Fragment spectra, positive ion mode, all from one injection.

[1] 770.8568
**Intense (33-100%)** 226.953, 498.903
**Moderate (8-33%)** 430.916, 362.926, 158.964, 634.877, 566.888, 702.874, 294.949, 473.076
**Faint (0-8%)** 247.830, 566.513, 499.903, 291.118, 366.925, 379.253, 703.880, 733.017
Reads as salt cluster ion (C11H7O18F6Na10+). A better scan would help confirm this. Confidence 0.88. RT = 10.9 min

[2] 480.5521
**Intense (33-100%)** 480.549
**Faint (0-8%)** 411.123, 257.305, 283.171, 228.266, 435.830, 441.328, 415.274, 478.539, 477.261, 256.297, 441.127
Ion formula probably C33H70N+. A better scan would help confirm this. RT = 11.0 min

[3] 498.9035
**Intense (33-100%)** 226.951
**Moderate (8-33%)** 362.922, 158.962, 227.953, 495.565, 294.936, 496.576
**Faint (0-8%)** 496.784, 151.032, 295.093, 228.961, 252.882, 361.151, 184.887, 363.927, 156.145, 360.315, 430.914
Likely inorganic or metal-containing ion. Confidence 0.80. RT = 11.0 min

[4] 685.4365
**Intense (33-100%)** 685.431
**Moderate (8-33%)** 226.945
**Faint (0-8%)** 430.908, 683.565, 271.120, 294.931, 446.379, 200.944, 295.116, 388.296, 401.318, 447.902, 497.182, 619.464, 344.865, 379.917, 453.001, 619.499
The ion is C42H63NaO4P+. This ion alone may not settle the call. RT = 11.0 min

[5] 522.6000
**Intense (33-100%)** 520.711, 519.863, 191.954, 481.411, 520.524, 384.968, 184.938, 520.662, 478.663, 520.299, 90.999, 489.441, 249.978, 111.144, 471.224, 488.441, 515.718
Ion formula probably C36H76N+. A better scan would help confirm this. RT = 11.1 min

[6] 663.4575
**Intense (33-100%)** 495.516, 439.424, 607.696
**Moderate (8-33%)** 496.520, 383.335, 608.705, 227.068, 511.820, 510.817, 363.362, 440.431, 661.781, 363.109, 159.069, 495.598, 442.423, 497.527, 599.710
Ion formula probably C42H64O4P+. A better scan would help confirm this. Some main peaks are unassigned, so the spectrum may be mixed. RT = 11.1 min

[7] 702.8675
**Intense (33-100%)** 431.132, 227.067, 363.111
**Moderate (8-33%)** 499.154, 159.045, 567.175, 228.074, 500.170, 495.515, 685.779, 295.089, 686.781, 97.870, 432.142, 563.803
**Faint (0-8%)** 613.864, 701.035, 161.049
Reads as salt cluster ion (C10H6O16F6Na9+). A better scan would help confirm this. Confidence 0.88. RT = 11.1 min

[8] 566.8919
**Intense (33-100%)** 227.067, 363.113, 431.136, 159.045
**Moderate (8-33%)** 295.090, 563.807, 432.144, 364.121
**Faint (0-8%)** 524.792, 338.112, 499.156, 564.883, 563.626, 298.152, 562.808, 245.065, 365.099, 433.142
Likely inorganic or metal-containing ion. A better scan would help confirm this. Confidence 0.60. RT = 11.2 min

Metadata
Source: Cyanobacteria
MS platform: maXis
Preparation in this study: Cyanobacterial extracts fractionated in 96-well plates, analyzed by LC-ESI-qToF MS/MS on a maXis instrument.
Method: LC-ESI-qToF MS/MS, maXis
Data set: Cyanobacteria
